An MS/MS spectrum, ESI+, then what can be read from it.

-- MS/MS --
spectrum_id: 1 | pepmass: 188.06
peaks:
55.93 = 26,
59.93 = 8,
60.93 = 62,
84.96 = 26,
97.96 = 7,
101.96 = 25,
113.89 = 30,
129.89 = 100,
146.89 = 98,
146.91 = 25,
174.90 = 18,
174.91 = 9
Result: Reads as inorganic or metal-containing ion. A better scan would help confirm this. Confidence 0.78. tR 723 s.

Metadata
Mass spectrometer: ABI Sciex 5600 TripleTOF
Run type: standard
This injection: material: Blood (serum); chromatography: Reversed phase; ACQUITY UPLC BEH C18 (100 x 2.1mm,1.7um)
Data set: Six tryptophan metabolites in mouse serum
